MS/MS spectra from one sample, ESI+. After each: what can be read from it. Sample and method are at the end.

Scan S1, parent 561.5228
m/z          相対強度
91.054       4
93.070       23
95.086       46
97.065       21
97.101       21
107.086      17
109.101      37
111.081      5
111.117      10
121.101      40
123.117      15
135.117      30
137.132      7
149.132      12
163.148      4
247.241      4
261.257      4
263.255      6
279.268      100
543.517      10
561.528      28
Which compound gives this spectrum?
Ion C37H69O3+, likely [M+H]+ of C37H68O3; structure open. It comes off at 3423 s.
Fragment ions: m/z 91.054 C7H7+ | m/z 93.070 C7H9+ | m/z 95.086 C7H11+ | m/z 97.065 C6H9O+ | m/z 97.101 C7H13+ | m/z 107.086 C8H11+ | m/z 109.101 C8H13+ | m/z 111.081 C7H11O+ | m/z 111.117 C8H15+ | m/z 121.101 C9H13+ | m/z 123.117 C9H15+ | m/z 135.117 C10H15+ | m/z 137.132 C10H17+ | m/z 149.132 C11H17+ | m/z 163.148 C12H19+ | m/z 261.257 C19H33+ | m/z 279.268 C19H35O+ | m/z 561.528 C37H69O3+ (precursor)

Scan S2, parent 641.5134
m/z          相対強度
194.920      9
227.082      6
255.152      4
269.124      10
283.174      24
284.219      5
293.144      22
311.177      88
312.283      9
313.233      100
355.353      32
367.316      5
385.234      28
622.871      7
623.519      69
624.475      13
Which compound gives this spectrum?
The ion is C41H69O5+. This scan alone may not settle the call. Some main peaks are unassigned, so the spectrum may be mixed. It comes off at 3431 s.

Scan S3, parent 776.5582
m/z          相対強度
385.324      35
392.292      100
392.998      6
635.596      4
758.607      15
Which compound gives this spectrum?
Tentative composition C45H79NO7P+. It comes off at 3433 s.
Fragment ions: m/z 392.292 C20H43NO4P+

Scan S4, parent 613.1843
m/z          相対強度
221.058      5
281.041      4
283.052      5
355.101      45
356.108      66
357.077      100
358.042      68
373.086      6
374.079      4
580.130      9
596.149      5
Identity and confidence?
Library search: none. Ranked ion formulas (unconfirmed): C30H33N2O10S+ (score 0.18, explains 87%). It comes off at 3438 s.

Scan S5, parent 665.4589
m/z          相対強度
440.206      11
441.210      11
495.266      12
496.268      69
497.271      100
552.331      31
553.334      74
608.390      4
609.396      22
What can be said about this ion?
Tentative composition C42H64O4P+. The selected precursor is its M+2 isotope peak. It comes off at 3448 s.

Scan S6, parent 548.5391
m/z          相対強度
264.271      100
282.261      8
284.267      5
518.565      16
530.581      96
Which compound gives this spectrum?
The ion is C36H70NO2+. This scan alone may not settle the call. Some main peaks are unassigned, so the spectrum may be mixed. It comes off at 3457 s.

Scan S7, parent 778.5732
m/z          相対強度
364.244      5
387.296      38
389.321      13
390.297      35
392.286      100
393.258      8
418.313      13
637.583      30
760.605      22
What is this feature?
The ion is C45H81NO7P+. It comes off at 3460 s.

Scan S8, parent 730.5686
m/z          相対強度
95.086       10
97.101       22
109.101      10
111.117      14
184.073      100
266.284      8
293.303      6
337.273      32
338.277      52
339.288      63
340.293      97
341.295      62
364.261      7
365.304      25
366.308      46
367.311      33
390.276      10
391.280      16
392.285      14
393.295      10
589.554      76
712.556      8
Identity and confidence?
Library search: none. No formula scored well. By mass alone: 111.117 C8H15+, 109.101 C8H13+, 97.101 C7H13+, 95.086 C7H11+. It comes off at 3467 s.

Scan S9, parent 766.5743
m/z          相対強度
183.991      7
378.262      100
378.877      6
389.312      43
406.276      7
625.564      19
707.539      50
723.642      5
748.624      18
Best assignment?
Tentative composition C44H81NO7P+. This scan alone may not settle the call. It comes off at 3487 s.

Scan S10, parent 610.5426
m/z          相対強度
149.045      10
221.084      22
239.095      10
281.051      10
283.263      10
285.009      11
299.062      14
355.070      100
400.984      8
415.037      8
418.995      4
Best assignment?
Likely siloxane background ion. It comes off at 3496 s.

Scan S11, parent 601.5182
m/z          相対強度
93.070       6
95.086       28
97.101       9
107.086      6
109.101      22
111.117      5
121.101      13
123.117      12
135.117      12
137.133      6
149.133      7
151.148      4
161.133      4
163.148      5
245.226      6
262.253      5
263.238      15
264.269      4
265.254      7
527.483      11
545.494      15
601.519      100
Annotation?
Ion C39H69O4+, likely [M+H-H2O]+ of C39H70O5; structure open. It comes off at 3499 s.
Fragment ions: m/z 93.070 C7H9+ | m/z 95.086 C7H11+ | m/z 97.101 C7H13+ | m/z 107.086 C8H11+ | m/z 109.101 C8H13+ | m/z 111.117 C8H15+ | m/z 121.101 C9H13+ | m/z 123.117 C9H15+ | m/z 135.117 C10H15+ | m/z 137.133 C10H17+ | m/z 149.133 C11H17+ | m/z 151.148 C11H19+ | m/z 161.133 C12H17+ | m/z 163.148 C12H19+ | m/z 245.226 C18H29+ | m/z 263.238 C18H31O+ | m/z 527.483 C36H63O2+ | m/z 545.494 C36H65O3+ | m/z 601.519 C39H69O4+ (precursor)

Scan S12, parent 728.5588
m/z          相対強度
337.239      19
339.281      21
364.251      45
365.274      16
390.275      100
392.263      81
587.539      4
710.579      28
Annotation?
Tentative composition C41H79NO7P+. This scan alone may not settle the call. It comes off at 3503 s.

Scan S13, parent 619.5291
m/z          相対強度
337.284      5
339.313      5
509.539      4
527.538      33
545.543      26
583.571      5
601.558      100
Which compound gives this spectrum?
The ion is C39H71O5+. This scan alone may not settle the call. Some main peaks are unassigned, so the spectrum may be mixed. It comes off at 3504 s.

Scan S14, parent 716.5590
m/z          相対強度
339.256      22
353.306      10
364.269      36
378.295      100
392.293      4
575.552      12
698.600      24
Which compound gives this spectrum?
The ion is C40H79NO7P+. This scan alone may not settle the call. It comes off at 3512 s.

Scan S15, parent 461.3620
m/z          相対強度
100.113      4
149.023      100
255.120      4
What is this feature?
Ion C29H49O4+, likely [M+H]+ of C29H48O4; structure open. Class: Benzene and substituted derivatives. It comes off at 3513 s.
Fragment ions: m/z 149.023 C8H5O3+
Possible structures for C29H48O4 [M+H]+ (probability): 1-O-decyl 2-O-undecyl benzene-1,2-dicarboxylate, CCCCCCCCCCCOC(=O)c1ccccc1C(=O)OCCCCCCCCCC (0.19) | 2-henicosoxycarbonylbenzoic acid, CCCCCCCCCCCCCCCCCCCCCOC(=O)c1ccccc1C(=O)O (0.07) | 1-O-decyl 2-O-(9-methyldecyl) benzene-1,2-dicarboxylate, CCCCCCCCCCOC(=O)c1ccccc1C(=O)OCCCCCCCCC(C)C (0.03) | none of these (0.71)

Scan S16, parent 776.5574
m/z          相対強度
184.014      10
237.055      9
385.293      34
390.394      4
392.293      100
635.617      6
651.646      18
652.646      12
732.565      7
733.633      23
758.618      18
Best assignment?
Ion C45H79NO7P+, likely [M+H]+ of C45H78NO7P; structure open. Class: Glycerophospholipids. It comes off at 3563 s.
Fragment ions: m/z 237.055 C15H9O3+ | m/z 392.293 C20H43NO4P+

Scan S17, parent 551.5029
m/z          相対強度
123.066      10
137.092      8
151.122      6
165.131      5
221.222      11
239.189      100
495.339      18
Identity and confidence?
The ion is C35H67O4+. This scan alone may not settle the call. It comes off at 3576 s.

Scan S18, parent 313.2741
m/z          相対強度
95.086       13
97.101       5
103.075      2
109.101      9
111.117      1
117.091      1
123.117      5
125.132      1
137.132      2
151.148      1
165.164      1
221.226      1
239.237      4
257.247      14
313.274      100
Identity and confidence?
Likely the lipid MG 16:0 (C19H38O4, [M+H-H2O]+). It comes off at 3577 s.
Fragment ions: m/z 95.086 C7H11+ | m/z 97.101 C7H13+ | m/z 103.075 C5H11O2+ | m/z 109.101 C8H13+ | m/z 111.117 C8H15+ | m/z 117.091 C6H13O2+ | m/z 123.117 C9H15+ | m/z 125.132 C9H17+ | m/z 137.132 C10H17+ | m/z 151.148 C11H19+ | m/z 165.164 C12H21+ | m/z 221.226 C16H29+ | m/z 239.237 C16H31O+ | m/z 257.247 C16H33O2+ | m/z 313.274 C19H37O3+ (precursor)

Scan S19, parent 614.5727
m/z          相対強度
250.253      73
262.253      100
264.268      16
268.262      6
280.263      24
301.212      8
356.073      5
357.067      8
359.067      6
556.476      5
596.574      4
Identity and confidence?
Tentative composition C37H76NO5+. This scan alone may not settle the call. It comes off at 3578 s.
Fragment ions: m/z 250.253 C17H32N+ | m/z 262.253 C18H32N+ | m/z 264.268 C18H34N+ | m/z 280.263 C18H34NO+

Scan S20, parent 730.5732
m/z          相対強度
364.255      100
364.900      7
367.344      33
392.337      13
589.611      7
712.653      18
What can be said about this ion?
Tentative composition C41H81NO7P+. This scan alone may not settle the call. It comes off at 3582 s.

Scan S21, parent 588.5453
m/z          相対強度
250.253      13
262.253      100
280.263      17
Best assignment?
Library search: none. Ranked ion formulas (unconfirmed): C37H70N3O2+ (score 0.44, explains 76%). It comes off at 3584 s.

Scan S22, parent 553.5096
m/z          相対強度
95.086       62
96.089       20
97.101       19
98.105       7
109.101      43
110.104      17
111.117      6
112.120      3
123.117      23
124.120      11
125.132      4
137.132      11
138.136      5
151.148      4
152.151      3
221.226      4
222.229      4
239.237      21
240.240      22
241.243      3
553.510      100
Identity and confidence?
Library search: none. No formula scored well. By mass alone: 151.148 C11H19+, 137.132 C10H17+, 125.132 C9H17+, 123.117 C9H15+, 111.117 C8H15+, 109.101 C8H13+, 97.101 C7H13+, 95.086 C7H11+. It comes off at 3587 s.

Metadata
Organism or sample type: Mus musculus
Mass spectrometer: LTQ Orbitrap Velos Pro
Study design: Lipidomics of mouse lung after infection with wild-type or mutant H7N9 influenza virus, compared with mock inoculation. Lungs were collected at 1, 2, 4 and 7 days after infection with about 5 biological replicates per group.
Method: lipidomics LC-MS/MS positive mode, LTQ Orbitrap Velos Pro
Time: 1 days
Treatment: mock inoculation (PBS)
Material: lung
Project: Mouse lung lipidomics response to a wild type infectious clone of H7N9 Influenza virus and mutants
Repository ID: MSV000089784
